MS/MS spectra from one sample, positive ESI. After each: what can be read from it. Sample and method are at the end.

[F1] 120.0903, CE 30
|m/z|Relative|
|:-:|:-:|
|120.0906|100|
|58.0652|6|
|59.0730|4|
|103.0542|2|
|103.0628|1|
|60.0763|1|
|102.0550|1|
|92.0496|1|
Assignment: Precursor loses NH3 to 103.0628. Fragments with one fitting formula: 58.0652 C3H8N+.

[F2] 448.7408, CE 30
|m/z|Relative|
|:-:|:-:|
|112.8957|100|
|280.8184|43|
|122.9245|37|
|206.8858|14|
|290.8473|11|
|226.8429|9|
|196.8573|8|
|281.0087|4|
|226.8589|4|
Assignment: Likely inorganic or metal-containing ion.

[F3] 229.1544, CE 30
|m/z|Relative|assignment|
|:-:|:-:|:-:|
|229.1546|100|C11H21N2O3+ (precursor)|
|142.0863|17|C7H12NO2+ (loss of C4H9NO)|
|70.0652|10|C4H8N+|
|226.8490|6||
|60.0809|3|C3H10N+|
|124.0757|2|C7H10NO+|
|114.0549|2|C5H8NO2+|
|58.0652|1|C3H8N+|
|170.0813|1|C8H12NO3+ (loss of C3H9N)|
|126.0914|1||
Assignment: [M]+ of C11H21N2O3; best candidate, uncertain: Tmap, CC(C(=O)N1CCCC1C(=O)[O-])[N+](C)(C)C. Likely class: Carboxylic acids and derivatives.
Possible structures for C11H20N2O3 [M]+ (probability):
- Tmap, CC(C(=O)N1CCCC1C(=O)[O-])[N+](C)(C)C: 70%
- other: 30%

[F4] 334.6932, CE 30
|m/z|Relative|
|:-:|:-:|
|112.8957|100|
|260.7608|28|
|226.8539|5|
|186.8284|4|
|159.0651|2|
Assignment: Likely inorganic or metal-containing ion.

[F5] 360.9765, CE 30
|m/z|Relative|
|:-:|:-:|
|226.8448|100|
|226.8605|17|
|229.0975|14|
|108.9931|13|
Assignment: Likely inorganic or metal-containing ion.

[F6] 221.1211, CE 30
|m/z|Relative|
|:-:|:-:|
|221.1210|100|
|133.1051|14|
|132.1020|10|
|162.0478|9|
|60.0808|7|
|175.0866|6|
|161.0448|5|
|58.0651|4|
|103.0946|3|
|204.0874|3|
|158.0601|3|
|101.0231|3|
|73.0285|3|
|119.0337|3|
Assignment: Composition C9H18NO5+; not identified further. The selected precursor is its M+1 isotope peak.

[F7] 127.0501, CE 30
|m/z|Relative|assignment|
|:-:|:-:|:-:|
|81.0448|100|C4H5N2+ (loss of CH2O2)|
|127.0501|76|C5H7N2O2+ (precursor)|
|99.0553|3||
Assignment: [M+H]+ of C5H6N2O2; best candidate, uncertain: 4-imidazoleacetic acid, O=C(O)Cc1cnc[nH]1.
Possible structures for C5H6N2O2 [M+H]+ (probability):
- 4-imidazoleacetic acid, O=C(O)Cc1cnc[nH]1: 56%
- 4,5-dihydropyrimidine-4-carboxylic acid, O=C(O)C1CC=NC=N1: 12%
- other: 32%

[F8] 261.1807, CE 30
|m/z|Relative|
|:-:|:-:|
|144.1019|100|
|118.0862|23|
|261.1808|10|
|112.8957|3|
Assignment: Formula candidates: C12H25N2O4+, score 0.72. Assuming C12H25N2O4+: fragments: 144.1019 C7H14NO2+, 118.0862 C5H12NO2+.

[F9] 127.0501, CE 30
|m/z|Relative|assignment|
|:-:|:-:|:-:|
|81.0448|100|C4H5N2+ (loss of CH2O2)|
|127.0502|75|C5H7N2O2+ (precursor)|
|84.0808|4||
|99.0553|4||
Assignment: [M+H]+ of C5H6N2O2; best candidate, uncertain: 4-imidazoleacetic acid, O=C(O)Cc1cnc[nH]1.
Possible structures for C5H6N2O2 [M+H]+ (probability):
- 4-imidazoleacetic acid, O=C(O)Cc1cnc[nH]1: 56%
- 4,5-dihydropyrimidine-4-carboxylic acid, O=C(O)C1CC=NC=N1: 12%
- other: 32%

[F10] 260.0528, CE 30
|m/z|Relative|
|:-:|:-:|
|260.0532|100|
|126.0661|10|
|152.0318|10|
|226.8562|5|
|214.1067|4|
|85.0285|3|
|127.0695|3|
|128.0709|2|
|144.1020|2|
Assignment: Composition C8H15KNO6+; not identified further. Another ion of the same compound would help confirm this.

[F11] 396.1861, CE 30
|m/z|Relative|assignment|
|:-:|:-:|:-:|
|185.1172|100|C10H17O3+|
|139.1117|51|C9H15O+|
|167.1066|36|C10H15O2+|
|121.1012|27|C9H13+|
|81.0699|21|C6H9+|
|396.1877|13|C16H30NO10+ (precursor)|
|226.8451|9||
|93.0698|7|C7H9+|
|141.0184|5|C6H5O4+|
|85.0285|3||
|159.0287|3||
|79.0543|3||
Assignment: C16H30NO10+; most likely C16H26O10 as [M+NH4]+. No structure assigned.

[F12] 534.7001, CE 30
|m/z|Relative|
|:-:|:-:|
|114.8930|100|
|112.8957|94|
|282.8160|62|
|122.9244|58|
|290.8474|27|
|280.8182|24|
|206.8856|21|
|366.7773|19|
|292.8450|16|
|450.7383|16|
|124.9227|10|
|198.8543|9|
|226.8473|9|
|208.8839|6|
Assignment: Likely inorganic or metal-containing ion.

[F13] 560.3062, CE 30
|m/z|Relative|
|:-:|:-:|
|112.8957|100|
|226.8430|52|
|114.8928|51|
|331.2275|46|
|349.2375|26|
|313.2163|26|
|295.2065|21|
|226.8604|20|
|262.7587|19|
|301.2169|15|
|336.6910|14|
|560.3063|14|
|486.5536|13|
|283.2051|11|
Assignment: Ion formula probably C27H46NO11+. Some main peaks are unassigned, so the spectrum may be mixed.

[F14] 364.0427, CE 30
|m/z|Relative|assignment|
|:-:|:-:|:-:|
|188.0706|100|C11H10NO2+|
|364.0430|37|C14H15KNO8+ (precursor)|
|188.0108|6|C8H7KNO2+|
|146.0600|5|C9H8NO+|
|226.8498|3||
|226.8429|3||
|160.0756|2||
Assignment: C14H15KNO8+; most likely C14H15NO8 as [M+K]+. No structure assigned. Another ion of the same compound would help confirm this.

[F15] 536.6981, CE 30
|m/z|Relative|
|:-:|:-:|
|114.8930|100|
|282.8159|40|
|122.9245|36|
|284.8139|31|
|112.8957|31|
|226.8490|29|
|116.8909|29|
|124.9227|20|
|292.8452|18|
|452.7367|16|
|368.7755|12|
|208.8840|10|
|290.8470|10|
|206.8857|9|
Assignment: Likely inorganic or metal-containing ion.

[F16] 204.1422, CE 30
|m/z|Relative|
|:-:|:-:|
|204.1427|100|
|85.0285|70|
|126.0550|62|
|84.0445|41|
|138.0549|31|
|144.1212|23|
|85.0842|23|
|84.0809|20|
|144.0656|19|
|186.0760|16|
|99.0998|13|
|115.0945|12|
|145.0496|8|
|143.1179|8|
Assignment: [M+H]+ of C9H18N2O3, probably N2-acetyl,N6-methyllysine, CNCCCCC(NC(C)=O)C(=O)O. The selected precursor is its M+1 isotope peak.

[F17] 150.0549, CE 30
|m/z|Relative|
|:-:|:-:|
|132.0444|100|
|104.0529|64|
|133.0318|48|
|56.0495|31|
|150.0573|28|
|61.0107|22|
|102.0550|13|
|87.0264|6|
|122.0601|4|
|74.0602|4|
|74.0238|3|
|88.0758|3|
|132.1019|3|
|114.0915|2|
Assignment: Composition C8H8NO2+; not identified further. Another ion of the same compound would help confirm this.

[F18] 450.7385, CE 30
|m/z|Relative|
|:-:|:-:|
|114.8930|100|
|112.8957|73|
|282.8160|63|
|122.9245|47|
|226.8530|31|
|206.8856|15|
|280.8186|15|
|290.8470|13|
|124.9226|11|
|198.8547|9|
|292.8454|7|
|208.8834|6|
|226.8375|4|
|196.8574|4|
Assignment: Likely inorganic or metal-containing ion.

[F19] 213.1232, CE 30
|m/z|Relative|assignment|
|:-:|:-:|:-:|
|70.0652|100|C4H8N+|
|213.1221|64|C10H17N2O3+ (precursor)|
|198.0788|34||
|116.0706|21|C5H10NO2+ (loss of C5H7NO)|
|170.0839|6||
Assignment: Likely Pro-Pro, O=C(O)C1CCCN1C(=O)C1CCCN1 or a close isomer (C10H16N2O3, [M+H]+).
Possible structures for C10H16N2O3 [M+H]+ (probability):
- Pro-Pro, O=C(O)C1CCCN1C(=O)C1CCCN1: 77%
- other: 23%

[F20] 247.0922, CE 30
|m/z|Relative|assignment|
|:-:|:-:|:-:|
|247.0927|100|C9H15N2O6+ (precursor)|
|201.0870|43|C8H13N2O4+ (loss of CH2O2)|
|114.0662|33||
|115.0695|20||
|183.0765|17|C8H11N2O3+ (loss of CH2O2 + H2O)|
|229.0820|13|C9H13N2O5+ (loss of H2O)|
|111.0554|10|C5H7N2O+|
|226.8456|8||
|157.0606|8|C6H9N2O3+ (loss of C3H6O3)|
|140.0580|7|C6H8N2O2+•|
|84.0445|6|C4H6NO+|
|199.0718|5|C8H11N2O4+ (loss of CH4O2)|
|85.0285|5|C4H5O2+|
|88.0394|4|C3H6NO2+|
Assignment: C9H15N2O6+; most likely C9H14N2O6 as [M+H]+. No structure assigned.

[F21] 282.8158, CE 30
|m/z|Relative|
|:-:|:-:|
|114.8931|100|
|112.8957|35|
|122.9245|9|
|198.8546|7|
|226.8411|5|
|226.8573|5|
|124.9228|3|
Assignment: Likely inorganic or metal-containing ion.

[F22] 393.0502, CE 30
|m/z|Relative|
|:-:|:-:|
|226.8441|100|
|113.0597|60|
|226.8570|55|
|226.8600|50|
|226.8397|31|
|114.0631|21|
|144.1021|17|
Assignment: Likely inorganic or metal-containing ion.

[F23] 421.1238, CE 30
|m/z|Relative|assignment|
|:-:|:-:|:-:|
|245.0919|100|C13H13N2O3+|
|421.1240|45|C19H21N2O9+ (precursor)|
|227.0816|5|C13H11N2O2+|
|226.8486|4||
|199.0866|2||
|228.0891|2||
Assignment: Ion formula probably C19H21N2O9+.

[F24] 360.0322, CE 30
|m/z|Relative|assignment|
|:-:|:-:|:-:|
|360.0329|100|C11H15KNO10+ (precursor)|
|184.0967|27||
|144.1019|23|C7H14NO2+|
|217.1291|9||
|85.0285|7|C4H5O2+|
|184.0369|6|C6H11KNO3+|
|166.0863|5||
|226.8528|4||
|186.0159|3|C5H9KNO4+|
|138.0910|3|C8H12NO+|
|153.0909|3|C9H13O2+|
|122.0598|3|C7H8NO+|
Assignment: C11H15KNO10+; most likely C11H15NO10 as [M+K]+. No structure assigned. Another ion of the same compound would help confirm this.

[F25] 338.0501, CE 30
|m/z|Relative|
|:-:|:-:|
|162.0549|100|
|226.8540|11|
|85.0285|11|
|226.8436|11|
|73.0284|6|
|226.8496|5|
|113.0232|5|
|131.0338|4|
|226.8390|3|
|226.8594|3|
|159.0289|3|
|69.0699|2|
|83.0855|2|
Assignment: Fragments with one fitting formula: 85.0285 C4H5O2+, 73.0284 C3H5O2+. Formula candidates: C14H12NO9+, score 0.49.

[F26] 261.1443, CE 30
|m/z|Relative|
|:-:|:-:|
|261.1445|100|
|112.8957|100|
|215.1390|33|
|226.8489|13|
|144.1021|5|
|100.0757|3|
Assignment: Composition C11H21N2O5+; not identified further. This scan alone may not settle the call.

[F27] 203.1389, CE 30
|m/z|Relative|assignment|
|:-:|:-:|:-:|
|203.1389|100|C9H19N2O3+ (precursor)|
|84.0808|49|C5H10N+|
|98.0964|40|C6H12N+|
|143.1179|26|C7H15N2O+ (loss of C2H4O2)|
|130.0862|19|C6H12NO2+ (loss of C3H7NO)|
|161.1284|12|C7H17N2O2+ (loss of C2H2O)|
|114.0913|12|C6H12NO+ (loss of C3H7NO2)|
|100.0757|6|C5H10NO+|
|126.0913|4|C7H12NO+ (loss of C2H7NO2)|
|72.0808|2|C4H10N+|
|72.0445|2|C3H6NO+|
|144.1020|2||
|115.1229|2||
|172.0967|1||
Assignment: [M+H]+ of C9H18N2O3, probably N2-acetyl,N6-methyllysine, CNCCCCC(NC(C)=O)C(=O)O. Likely class: Carboxylic acids and derivatives.
Possible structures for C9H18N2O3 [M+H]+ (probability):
- N2-acetyl,N6-methyllysine, CNCCCCC(NC(C)=O)C(=O)O: 74%
- other: 26%

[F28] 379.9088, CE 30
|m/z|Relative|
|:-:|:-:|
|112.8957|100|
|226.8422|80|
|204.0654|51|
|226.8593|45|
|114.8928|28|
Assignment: Likely inorganic or metal-containing ion.

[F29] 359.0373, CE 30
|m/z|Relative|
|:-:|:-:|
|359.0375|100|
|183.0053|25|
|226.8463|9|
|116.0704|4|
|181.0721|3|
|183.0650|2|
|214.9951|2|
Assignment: Precursor loses C6H8O6 to 183.0053. Fragments with one fitting formula: 116.0704 C5H10NO2+.
